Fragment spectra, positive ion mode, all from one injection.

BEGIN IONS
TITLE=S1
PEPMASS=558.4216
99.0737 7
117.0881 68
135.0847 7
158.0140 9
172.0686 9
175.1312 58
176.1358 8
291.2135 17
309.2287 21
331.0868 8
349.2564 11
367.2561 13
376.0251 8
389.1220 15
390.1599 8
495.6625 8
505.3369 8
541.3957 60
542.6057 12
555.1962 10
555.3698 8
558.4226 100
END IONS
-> Ion formula probably C27H60NO10+. This ion alone may not settle the call. RT = 5.3 min

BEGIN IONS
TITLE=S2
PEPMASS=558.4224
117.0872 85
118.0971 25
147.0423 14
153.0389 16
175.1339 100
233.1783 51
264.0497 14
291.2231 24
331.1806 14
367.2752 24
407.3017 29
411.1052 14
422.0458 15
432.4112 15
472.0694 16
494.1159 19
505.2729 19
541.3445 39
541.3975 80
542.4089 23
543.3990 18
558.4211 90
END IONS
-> Ion formula C27H60NO10+; adduct and structure open. This ion alone may not settle the call. RT = 5.4 min

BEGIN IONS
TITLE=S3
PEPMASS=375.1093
122.0095 3
122.0993 2
177.9835 2
197.0098 4
218.0471 2
301.8820 3
317.0164 2
327.0516 15 C17H11O7+ (loss of C2H8O)
328.0545 4
329.0621 2 C17H13O7+ (loss of C2H6O)
330.0298 4
330.0623 3
342.0725 4
343.0785 6 C18H15O7+ (loss of CH4O)
345.0623 48 C17H13O8+ (loss of C2H6)
346.0679 11
360.0808 9
361.0869 3
373.1255 12
373.1971 5
373.2548 42
375.1100 100 precursor
END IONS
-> Ion C19H19O8+, likely [M+H]+ of C19H18O8; structure open. RT = 5.3 min.
Structure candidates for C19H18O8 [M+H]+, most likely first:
- COc1ccc(O)cc1-c1cc(=O)c2c(O)c(OC)c(OC)c(OC)c2o1, p=0.11
- Gardenin D, COc1ccc(-c2cc(=O)c3c(O)c(OC)c(OC)c(OC)c3o2)cc1O, p=0.09
- 8-Methoxycirsilineol, COc1cc(-c2cc(=O)c3c(O)c(OC)c(OC)c(OC)c3o2)ccc1O, p=0.06
- something else, p=0.74

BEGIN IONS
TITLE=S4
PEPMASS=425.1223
97.0593 2
175.9808 2
190.0357 2
226.0378 2
239.0191 1 C10H7O7+
279.1303 2
357.0728 2
364.0760 2
365.1008 3
372.0603 2
376.1075 2
383.1234 2
388.6686 2
395.0741 29 C19H16NaO8+ (loss of C2H6)
396.0705 8
401.0898 2
410.0439 2
410.1056 6
411.1132 2
412.1020 2
415.0180 3
425.1226 100 precursor
END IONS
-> Ion C21H22NaO8+, likely [M+Na]+ of C21H22O8; structure open. This scan alone may not settle the call. RT = 5.3 min

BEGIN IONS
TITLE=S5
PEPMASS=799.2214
143.1149 5
146.1098 6
254.0976 5
269.1132 7 C15H18NaO3+
303.2674 5
375.1612 6
389.1297 8
407.2437 80
408.2455 32
409.2356 6
409.2592 9
411.1073 100
412.1024 19
413.1110 5
425.1131 5
428.1018 6
443.1449 7
476.3121 4
559.2459 5
757.1038 4
770.4875 5
797.3695 4
END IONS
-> Ion formula C40H40NaO16+; adduct and structure open. This scan alone may not settle the call. RT = 5.4 min

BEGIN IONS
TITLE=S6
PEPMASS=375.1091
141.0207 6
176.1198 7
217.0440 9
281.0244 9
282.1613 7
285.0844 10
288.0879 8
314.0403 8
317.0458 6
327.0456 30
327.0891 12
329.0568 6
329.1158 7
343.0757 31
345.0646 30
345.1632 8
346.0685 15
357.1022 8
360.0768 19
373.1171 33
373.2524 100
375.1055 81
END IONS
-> Ion formula C19H19O8+; adduct and structure open. This scan alone may not settle the call. Much of the strong signal is not assigned to this ion. RT = 5.3 min

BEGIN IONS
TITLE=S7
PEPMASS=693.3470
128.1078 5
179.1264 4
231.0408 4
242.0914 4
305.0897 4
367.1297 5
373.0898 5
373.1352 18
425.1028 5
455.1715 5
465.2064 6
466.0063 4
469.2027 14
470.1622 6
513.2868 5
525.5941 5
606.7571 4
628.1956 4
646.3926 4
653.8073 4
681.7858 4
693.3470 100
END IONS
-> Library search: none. No formula scored well. Mass differences fit C6H12O6 to 513.2868. Low-mass fragments fit 128.1078 C7H14NO+. RT = 5.5 min

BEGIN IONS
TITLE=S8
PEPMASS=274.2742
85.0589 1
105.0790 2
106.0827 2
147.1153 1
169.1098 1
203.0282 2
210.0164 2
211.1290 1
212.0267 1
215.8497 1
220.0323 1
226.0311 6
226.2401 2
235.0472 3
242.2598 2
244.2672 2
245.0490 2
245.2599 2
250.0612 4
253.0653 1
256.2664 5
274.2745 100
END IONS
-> Ion formula C16H36NO2+; adduct and structure open. This scan alone may not settle the call. RT = 5.3 min

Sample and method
Source: Citrus sinensis
Acquired on: maXis 4G
Sample metadata: extract: ethanol (100%); material: leaf
Title: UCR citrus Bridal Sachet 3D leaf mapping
Tags: citrus, orange, HLB, greening, leaf
